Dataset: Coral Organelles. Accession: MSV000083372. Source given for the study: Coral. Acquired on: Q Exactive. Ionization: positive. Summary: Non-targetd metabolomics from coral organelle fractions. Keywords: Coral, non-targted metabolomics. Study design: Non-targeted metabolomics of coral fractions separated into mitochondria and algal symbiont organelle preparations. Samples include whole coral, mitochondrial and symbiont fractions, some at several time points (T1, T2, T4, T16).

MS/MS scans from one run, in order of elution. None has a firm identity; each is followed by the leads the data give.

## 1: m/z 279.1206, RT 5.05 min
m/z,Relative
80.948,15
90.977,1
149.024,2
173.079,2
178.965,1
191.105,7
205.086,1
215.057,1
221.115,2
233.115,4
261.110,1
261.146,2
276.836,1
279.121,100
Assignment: The ion is C13H20NaO5+. Another ion of the same compound would help confirm this.

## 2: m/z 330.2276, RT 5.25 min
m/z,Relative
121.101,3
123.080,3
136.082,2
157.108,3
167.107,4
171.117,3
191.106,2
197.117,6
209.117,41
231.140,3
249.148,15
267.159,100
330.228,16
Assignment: Likely Arteether, CCOC1OC2OC3(C)CCC4C(C)CCC(C1C)C24OO3 (C17H28O5, [M+NH4]+). Class: Prenol lipids.
Possible structures for C17H28O5 [M+NH4]+ (probability): Arteether, CCOC1OC2OC3(C)CCC4C(C)CCC(C1C)C24OO3 87% | other 13%
Peaks: m/z 330.228 C17H32NO5+ (precursor) | m/z 267.159 C15H23O4+ (*C1OC2OC3(C)CCC4C(C)CCC(C1C)C24OO3) | m/z 249.148 C15H21O3+ (loss of C2H11NO2) | m/z 197.117 C11H17O3+ (loss of C6H15NO2) | m/z 167.107 C10H15O2+ (loss of C7H17NO3)

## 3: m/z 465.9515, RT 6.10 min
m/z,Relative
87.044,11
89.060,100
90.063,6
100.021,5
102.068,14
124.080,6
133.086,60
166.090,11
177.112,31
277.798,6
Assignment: Small ions: 133.086 C6H13O3+, 89.060 C4H9O2+, 87.044 C4H7O2+.

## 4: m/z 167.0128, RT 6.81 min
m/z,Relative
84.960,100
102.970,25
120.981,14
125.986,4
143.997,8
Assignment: Likely inorganic or metal-containing ion.

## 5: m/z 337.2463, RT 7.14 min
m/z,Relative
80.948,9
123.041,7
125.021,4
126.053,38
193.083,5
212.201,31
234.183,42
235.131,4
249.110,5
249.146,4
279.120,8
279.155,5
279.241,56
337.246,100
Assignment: [M+Na]+ of C17H34N2O3; best candidate, uncertain: 2-[3-(decanoylamino)propyl-dimethylazaniumyl]acetate, CCCCCCCCCC(=O)NCCC[N+](C)(C)CC(=O)[O-].
Possible structures for C17H34N2O3 [M+Na]+ (probability): 2-[3-(decanoylamino)propyl-dimethylazaniumyl]acetate, CCCCCCCCCC(=O)NCCC[N+](C)(C)CC(=O)[O-] 69% | other 31%
Peaks: m/z 337.246 C17H34N2NaO3+ (precursor) | m/z 279.241 C15H32N2NaO+ (loss of C2H2O2) | m/z 249.146 C13H22NaO3+ (loss of C4H12N2) | m/z 235.131 C12H20NaO3+ (loss of C5H14N2) | m/z 234.183 C13H25NNaO+ (loss of C4H9NO2) | m/z 212.201 C13H26NO+ (loss of C4H8NNaO2) | m/z 193.083 C9H14NaO3+ (loss of C8H20N2) | m/z 126.053 C4H9NNaO2+ | m/z 125.021 C4H6NaO3+

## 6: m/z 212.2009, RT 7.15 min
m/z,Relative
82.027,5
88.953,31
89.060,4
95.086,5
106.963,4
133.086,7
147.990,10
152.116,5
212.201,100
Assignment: Small ions: 95.086 C7H11+.

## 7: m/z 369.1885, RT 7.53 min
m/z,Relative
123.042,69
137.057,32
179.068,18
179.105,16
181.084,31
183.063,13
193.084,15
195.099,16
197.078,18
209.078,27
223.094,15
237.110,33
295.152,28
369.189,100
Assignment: C17H30NaO7+; most likely C17H30O7 as [M+Na]+. No structure assigned.
Peaks: m/z 369.189 C17H30NaO7+ (precursor) | m/z 295.152 C14H24NaO5+ (loss of C3H6O2) | m/z 237.110 C11H18NaO4+ (loss of C6H12O3) | m/z 223.094 C10H16NaO4+ (loss of C7H14O3) | m/z 209.078 C9H14NaO4+ (loss of C8H16O3) | m/z 197.078 C8H14NaO4+ (loss of C9H16O3) | m/z 195.099 C9H16NaO3+ (loss of C8H14O4) | m/z 193.084 C9H14NaO3+ (loss of C8H16O4) | m/z 183.063 C7H12NaO4+ (loss of C10H18O3) | m/z 181.084 C8H14NaO3+ (loss of C9H16O4) | m/z 179.105 C9H16NaO2+ (loss of C8H14O5) | m/z 179.068 C8H12NaO3+ (loss of C9H18O4) | m/z 137.057 C6H10NaO2+

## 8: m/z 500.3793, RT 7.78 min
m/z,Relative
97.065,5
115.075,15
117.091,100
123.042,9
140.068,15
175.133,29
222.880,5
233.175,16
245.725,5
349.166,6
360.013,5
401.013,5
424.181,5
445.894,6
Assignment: Likely PPG (8), CC(O)COC(C)COC(C)COC(C)COC(C)COC(C)COC(C)COC(C)CO (C24H50O9, [M+NH4]+).
Possible structures for C24H50O9 [M+NH4]+ (probability): PPG (8), CC(O)COC(C)COC(C)COC(C)COC(C)COC(C)COC(C)COC(C)CO 74% | OCCCOCCCOCCCOCCCOCCCOCCCOCCCOCCCO 5% | CC(O)COC(C)COC(C)COC(C)COCC(C)OCC(C)OCC(C)OCC(C)O 4% | other 17%
Peaks: m/z 233.175 C12H25O4+ | m/z 175.133 C9H19O3+ | m/z 117.091 C6H13O2+ | m/z 115.075 C6H11O2+ | m/z 97.065 C6H9O+

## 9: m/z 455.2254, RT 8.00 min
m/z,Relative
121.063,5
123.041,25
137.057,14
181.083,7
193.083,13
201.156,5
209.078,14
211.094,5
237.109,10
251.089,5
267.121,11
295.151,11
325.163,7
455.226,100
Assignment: Ion formula probably C21H36NaO9+.
Peaks: m/z 455.226 C21H36NaO9+ (precursor) | m/z 325.163 C15H26NaO6+ (loss of C6H10O3) | m/z 295.151 C14H24NaO5+ (loss of C7H12O4) | m/z 267.121 C12H20NaO5+ (loss of C9H16O4) | m/z 251.089 C11H16NaO5+ | m/z 237.109 C11H18NaO4+ | m/z 211.094 C9H16NaO4+ | m/z 209.078 C9H14NaO4+ | m/z 193.083 C9H14NaO3+ | m/z 181.083 C8H14NaO3+ | m/z 137.057 C6H10NaO2+ | m/z 121.063 C6H10NaO+

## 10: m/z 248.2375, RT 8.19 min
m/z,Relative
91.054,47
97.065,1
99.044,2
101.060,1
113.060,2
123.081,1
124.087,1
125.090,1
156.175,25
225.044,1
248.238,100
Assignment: Candidate ion formulas, none certain: C17H30N+ 0.79. Assuming C17H30N+: fragments: 156.175 C10H22N+, 91.054 C7H7+.

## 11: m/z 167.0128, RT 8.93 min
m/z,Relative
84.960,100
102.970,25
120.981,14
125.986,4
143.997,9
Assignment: Likely inorganic or metal-containing ion.

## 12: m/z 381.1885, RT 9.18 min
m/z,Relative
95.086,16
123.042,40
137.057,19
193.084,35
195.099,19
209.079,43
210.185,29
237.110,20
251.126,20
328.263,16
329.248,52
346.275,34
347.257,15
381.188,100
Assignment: C18H30NaO7+; most likely C18H30O7 as [M+Na]+. No structure assigned.
Peaks: m/z 381.188 C18H30NaO7+ (precursor) | m/z 251.126 C12H20NaO4+ (loss of C6H10O3) | m/z 237.110 C11H18NaO4+ (loss of C7H12O3) | m/z 209.079 C9H14NaO4+ (loss of C9H16O3) | m/z 195.099 C9H16NaO3+ (loss of C9H14O4) | m/z 193.084 C9H14NaO3+ (loss of C9H16O4) | m/z 137.057 C6H10NaO2+ | m/z 95.086 C7H11+

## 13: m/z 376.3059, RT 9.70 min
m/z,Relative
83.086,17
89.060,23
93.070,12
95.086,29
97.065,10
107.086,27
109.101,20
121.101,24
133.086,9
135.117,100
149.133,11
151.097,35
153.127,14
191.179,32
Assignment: C20H42NO5+; most likely C20H38O5 as [M+NH4]+. No structure assigned.
Peaks: m/z 191.179 C14H23+ (loss of C6H19NO5) | m/z 153.127 C10H17O+ | m/z 151.097 C6H15O4+ | m/z 149.133 C11H17+ | m/z 135.117 C10H15+ | m/z 121.101 C9H13+ | m/z 109.101 C8H13+ | m/z 107.086 C8H11+ | m/z 97.065 C6H9O+ | m/z 95.086 C7H11+ | m/z 93.070 C7H9+ | m/z 83.086 C6H11+

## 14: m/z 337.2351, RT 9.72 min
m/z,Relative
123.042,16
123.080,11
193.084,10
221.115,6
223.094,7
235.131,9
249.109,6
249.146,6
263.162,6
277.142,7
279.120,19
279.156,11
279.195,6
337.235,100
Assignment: C18H34NaO4+; most likely C18H34O4 as [M+Na]+. No structure assigned.
Peaks: m/z 337.235 C18H34NaO4+ (precursor) | m/z 279.156 C14H24NaO4+ (loss of C4H10) | m/z 263.162 C14H24NaO3+ (loss of C4H10O) | m/z 249.146 C13H22NaO3+ (loss of C5H12O) | m/z 235.131 C12H20NaO3+ (loss of C6H14O) | m/z 223.094 C10H16NaO4+ (loss of C8H18) | m/z 221.115 C11H18NaO3+ (loss of C7H16O) | m/z 193.084 C9H14NaO3+ (loss of C9H20O)

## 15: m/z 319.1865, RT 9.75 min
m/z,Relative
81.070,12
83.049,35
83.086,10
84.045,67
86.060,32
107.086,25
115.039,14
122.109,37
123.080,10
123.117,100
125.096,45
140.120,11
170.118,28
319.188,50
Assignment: Candidate ion formulas, none certain: C14H27N2O6+ 0.59. Top candidate: [M+H]+ of C14H26N2O6. Assuming C14H27N2O6+: main product ions: 170.118 C9H16NO2+, 125.096 C8H13O+, 123.117 C9H15+, 115.039 C5H7O3+, 107.086 C8H11+, 86.060 C4H8NO+, 84.045 C4H6NO+, 83.086 C6H11+, 83.049 C5H7O+, 81.070 C6H9+.
